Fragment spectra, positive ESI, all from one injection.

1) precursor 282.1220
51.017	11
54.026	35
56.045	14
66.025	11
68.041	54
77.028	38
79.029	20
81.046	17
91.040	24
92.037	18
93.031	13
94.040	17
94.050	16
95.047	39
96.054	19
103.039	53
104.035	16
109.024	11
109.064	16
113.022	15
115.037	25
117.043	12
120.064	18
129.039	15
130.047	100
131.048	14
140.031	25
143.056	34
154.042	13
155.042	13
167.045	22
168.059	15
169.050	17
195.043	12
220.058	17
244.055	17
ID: Best ion formula, uncertain: C16H16N3O2+. This scan alone may not settle the call. Much of the strong signal is not assigned to this ion. RT = 0.8 min

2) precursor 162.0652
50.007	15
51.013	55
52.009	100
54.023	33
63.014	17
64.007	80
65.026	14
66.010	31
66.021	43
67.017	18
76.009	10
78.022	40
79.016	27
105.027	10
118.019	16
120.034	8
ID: Likely formula C8H7N3O ([M+H]+, ion C8H8N3O+). This scan alone may not settle the call. RT = 0.8 min.
Assigned peaks: 67.017 = C4H3O+ (loss of C4H5N3)

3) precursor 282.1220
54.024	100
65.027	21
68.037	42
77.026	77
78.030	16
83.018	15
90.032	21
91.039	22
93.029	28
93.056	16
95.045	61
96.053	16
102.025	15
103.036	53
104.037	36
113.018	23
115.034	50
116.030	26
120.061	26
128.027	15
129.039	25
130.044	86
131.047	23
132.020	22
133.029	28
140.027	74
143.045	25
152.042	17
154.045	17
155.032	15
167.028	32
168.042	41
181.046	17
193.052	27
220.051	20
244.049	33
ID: Best ion formula, uncertain: C16H16N3O2+. This scan alone may not settle the call. Much of the strong signal is not assigned to this ion. RT = 0.8 min

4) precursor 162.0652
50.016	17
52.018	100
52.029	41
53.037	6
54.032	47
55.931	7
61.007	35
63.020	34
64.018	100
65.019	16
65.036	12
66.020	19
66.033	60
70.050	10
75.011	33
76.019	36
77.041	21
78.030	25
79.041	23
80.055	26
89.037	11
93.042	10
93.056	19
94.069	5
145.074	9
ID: Likely formula C8H7N3O ([M+H]+, ion C8H8N3O+). RT = 0.8 min.
Assigned peaks: 52.018 = C3H2N+ | 53.037 = C4H5+ | 64.018 = C4H2N+ (loss of C4H6N2O) | 66.033 = C4H4N+ (loss of C4H4N2O) | 89.037 = C7H5+ (loss of CH3N3O)

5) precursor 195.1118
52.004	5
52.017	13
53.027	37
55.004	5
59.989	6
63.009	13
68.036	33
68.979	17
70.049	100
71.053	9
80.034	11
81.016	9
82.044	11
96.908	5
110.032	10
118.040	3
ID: Best ion formula, uncertain: C10H15N2O2+. Much of the strong signal is not assigned to this ion. RT = 0.9 min

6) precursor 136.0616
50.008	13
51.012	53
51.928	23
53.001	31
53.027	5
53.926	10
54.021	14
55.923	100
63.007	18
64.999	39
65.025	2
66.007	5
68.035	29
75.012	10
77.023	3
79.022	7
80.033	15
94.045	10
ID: The ion is C5H6N5+. This scan alone may not settle the call. Much of the strong signal is not assigned to this ion. RT = 0.9 min

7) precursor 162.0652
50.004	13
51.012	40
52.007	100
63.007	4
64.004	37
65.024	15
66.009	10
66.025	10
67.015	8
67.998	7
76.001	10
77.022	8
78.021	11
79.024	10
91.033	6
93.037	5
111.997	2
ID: The ion is C8H8N3O+. This scan alone may not settle the call. Much of the strong signal is not assigned to this ion. RT = 0.9 min

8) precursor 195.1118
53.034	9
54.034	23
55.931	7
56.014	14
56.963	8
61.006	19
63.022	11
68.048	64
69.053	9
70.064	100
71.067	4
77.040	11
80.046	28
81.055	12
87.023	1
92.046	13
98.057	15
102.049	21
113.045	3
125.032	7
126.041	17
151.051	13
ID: Best ion formula, uncertain: C10H15N2O2+. RT = 0.9 min.
Assigned peaks: 54.034 = C3H4N+ | 56.014 = C2H2NO+ | 63.022 = C5H3+ | 68.048 = C4H6N+ | 70.064 = C4H8N+
Possible structures for C10H14N2O2 [M+H]+ (probability): 0.17 O=C1C2CCCN2C(=O)C2CCCN12 | 0.83 not listed

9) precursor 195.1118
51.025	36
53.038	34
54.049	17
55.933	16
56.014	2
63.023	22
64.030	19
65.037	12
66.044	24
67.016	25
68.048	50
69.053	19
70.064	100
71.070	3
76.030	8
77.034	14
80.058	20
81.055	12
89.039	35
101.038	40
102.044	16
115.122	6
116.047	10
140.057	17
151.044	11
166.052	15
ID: Tentatively O=C1C2CCCN2C(=O)C2CCCN12 or a related isomer (C10H14N2O2, [M+H]+). This scan alone may not settle the call. RT = 0.9 min.
Assigned peaks: 53.038 = C4H5+ | 63.023 = C5H3+ | 65.037 = C5H5+ | 67.016 = C4H3O+ | 68.048 = C4H6N+ | 70.064 = C4H8N+ | 89.039 = C7H5+ | 101.038 = C8H5+ (loss of C2H10N2O2)
Possible structures for C10H14N2O2 [M+H]+ (probability): 0.57 O=C1C2CCCN2C(=O)C2CCCN12 | 0.04 C=CCC1NC(=O)C2CCCN2C1=O | 0.39 not listed

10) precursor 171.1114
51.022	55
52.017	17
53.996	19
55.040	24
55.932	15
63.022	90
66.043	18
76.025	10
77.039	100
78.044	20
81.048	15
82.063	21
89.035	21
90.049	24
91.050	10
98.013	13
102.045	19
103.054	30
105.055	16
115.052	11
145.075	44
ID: The ion is C8H15N2O2+. This scan alone may not settle the call. RT = 0.9 min.
Assigned peaks: 51.022 = C4H3+ | 52.017 = C3H2N+ | 53.996 = C2NO+ | 63.022 = C5H3+ | 77.039 = C6H5+ (loss of C2H10N2O2) | 89.035 = C2H5N2O2+ (loss of C6H10)

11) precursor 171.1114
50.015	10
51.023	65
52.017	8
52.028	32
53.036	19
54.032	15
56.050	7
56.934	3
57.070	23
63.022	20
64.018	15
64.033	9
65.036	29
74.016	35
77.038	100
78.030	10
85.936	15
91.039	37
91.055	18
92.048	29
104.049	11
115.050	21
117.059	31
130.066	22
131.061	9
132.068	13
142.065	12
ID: Likely formula C8H14N2O2 ([M+H]+, ion C8H15N2O2+). RT = 0.9 min.
Assigned peaks: 51.023 = C4H3+ | 52.017 = C3H2N+ | 56.050 = C3H6N+ | 57.070 = C4H9+ | 63.022 = C5H3+ | 64.018 = C4H2N+ | 77.038 = C6H5+ (loss of C2H10N2O2) | 91.055 = C7H7+ (loss of CH8N2O2) | 92.048 = C6H6N+ (loss of C2H9NO2) | 104.049 = C7H6N+ (loss of CH9NO2) | 115.050 = C4H7N2O2+ (loss of C4H8)

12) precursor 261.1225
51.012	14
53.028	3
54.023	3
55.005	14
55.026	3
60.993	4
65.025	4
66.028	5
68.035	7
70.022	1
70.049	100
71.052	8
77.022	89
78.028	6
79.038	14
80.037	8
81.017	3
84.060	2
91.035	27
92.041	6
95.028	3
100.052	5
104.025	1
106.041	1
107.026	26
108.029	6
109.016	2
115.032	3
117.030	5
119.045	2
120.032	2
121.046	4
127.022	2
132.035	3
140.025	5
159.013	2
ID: The ion is C14H17N2O3+. This scan alone may not settle the call. RT = 0.9 min

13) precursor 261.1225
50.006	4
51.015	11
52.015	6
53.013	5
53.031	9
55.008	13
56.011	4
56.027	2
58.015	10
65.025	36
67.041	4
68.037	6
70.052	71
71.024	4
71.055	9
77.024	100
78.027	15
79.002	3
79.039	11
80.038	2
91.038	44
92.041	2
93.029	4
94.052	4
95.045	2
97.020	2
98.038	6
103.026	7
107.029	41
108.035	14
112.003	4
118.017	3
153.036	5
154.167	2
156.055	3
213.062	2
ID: Likely cyclo(tyrosyl-prolyl), O=C1NC(Cc2ccc(O)cc2)C(=O)N2CCCC12 or a close isomer (C14H16N2O3, [M+H]+). Likely class: Carboxylic acids and derivatives. This scan alone may not settle the call. RT = 0.9 min.
Assigned peaks: 53.013 = C2HN2+ | 77.024 = C2H5O3+ | 79.039 = C2H7O3+ | 91.038 = C3H7O3+
Possible structures for C14H16N2O3 [M+H]+ (probability): 0.86 cyclo(tyrosyl-prolyl), O=C1NC(Cc2ccc(O)cc2)C(=O)N2CCCC12 | 0.14 not listed

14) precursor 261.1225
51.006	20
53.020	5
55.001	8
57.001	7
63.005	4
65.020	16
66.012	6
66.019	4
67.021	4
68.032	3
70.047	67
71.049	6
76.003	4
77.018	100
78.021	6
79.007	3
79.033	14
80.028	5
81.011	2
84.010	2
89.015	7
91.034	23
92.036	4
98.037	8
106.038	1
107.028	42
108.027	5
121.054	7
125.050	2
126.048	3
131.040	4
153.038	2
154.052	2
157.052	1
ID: The ion is C14H17N2O3+. This scan alone may not settle the call. Much of the strong signal is not assigned to this ion. RT = 0.9 min

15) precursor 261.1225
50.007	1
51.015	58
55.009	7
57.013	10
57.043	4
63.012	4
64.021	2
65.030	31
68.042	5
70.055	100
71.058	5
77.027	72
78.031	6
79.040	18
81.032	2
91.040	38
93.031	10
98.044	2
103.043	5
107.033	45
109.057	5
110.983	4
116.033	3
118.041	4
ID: The ion is C14H17N2O3+. This scan alone may not settle the call. Much of the strong signal is not assigned to this ion. RT = 1.0 min

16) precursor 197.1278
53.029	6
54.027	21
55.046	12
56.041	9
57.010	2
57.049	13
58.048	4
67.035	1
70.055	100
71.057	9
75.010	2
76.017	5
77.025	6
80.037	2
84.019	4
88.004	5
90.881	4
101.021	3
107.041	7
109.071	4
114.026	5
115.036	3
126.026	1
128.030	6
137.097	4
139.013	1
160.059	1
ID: Best ion formula, uncertain: C10H17N2O2+. This scan alone may not settle the call. Much of the strong signal is not assigned to this ion. RT = 1.0 min

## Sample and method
Species: Antarctic bacteria
Instrument: Agilent QTOF
Sample metadata: medium: M2; treatment: sodium nitroprusside (SNP)
Dataset: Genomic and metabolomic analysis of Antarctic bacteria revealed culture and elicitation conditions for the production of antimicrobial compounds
Keywords: Metabolome, Antarctic, Bacteria
